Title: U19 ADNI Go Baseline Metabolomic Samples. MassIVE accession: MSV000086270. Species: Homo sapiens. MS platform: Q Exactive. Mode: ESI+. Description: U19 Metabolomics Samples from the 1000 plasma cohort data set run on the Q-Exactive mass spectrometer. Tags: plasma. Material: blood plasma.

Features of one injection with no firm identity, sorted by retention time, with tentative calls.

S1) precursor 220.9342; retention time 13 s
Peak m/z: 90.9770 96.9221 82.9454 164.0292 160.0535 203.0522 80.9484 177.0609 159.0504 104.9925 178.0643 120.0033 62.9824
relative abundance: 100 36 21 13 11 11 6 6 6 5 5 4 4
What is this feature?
Likely inorganic or metal-containing ion. This scan alone may not settle the call.

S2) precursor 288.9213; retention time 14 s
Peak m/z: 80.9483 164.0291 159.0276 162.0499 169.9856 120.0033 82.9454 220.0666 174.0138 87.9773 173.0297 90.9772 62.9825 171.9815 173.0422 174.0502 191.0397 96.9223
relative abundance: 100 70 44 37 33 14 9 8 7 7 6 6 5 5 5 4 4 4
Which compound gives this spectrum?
Likely inorganic or metal-containing ion. This scan alone may not settle the call.

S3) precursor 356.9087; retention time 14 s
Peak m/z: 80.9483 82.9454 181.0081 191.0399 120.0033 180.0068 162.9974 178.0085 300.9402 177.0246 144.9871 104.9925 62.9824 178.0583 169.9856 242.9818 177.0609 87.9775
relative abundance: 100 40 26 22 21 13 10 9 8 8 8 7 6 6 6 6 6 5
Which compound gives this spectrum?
Likely inorganic or metal-containing ion. This scan alone may not settle the call.

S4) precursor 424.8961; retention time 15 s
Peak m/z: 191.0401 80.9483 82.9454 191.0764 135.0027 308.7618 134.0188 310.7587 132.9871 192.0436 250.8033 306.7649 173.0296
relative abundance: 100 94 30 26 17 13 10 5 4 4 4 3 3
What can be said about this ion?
Likely inorganic or metal-containing ion. This scan alone may not settle the call.

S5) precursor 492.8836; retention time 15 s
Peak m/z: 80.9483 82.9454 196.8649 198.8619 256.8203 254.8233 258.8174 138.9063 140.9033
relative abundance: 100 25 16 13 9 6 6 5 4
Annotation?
Likely inorganic or metal-containing ion.

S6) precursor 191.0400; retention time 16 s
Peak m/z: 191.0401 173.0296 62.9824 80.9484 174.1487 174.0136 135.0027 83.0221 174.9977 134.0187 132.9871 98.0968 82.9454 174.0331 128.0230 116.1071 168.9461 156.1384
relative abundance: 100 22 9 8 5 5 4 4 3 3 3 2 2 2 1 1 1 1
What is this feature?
Mass differences fit NH3 to 174.0136, H2O to 173.0296.

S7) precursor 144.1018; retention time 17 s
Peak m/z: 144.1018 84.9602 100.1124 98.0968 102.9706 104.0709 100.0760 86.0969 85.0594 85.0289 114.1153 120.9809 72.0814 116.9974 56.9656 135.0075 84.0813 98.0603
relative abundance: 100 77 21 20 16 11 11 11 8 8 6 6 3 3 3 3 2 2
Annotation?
The ion is C7H14NO2+.

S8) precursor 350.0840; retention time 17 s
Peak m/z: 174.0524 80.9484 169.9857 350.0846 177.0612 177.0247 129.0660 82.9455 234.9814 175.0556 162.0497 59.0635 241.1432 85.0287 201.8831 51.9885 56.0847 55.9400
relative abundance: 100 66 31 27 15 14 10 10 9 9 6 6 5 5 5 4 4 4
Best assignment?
[M+Na]+ of C14H17NO8; a weak lead is Acetaminophen glucuronide, CC(=O)Nc1ccc(OC2OC(C(=O)O)C(O)C(O)C2O)cc1 or something close to it.
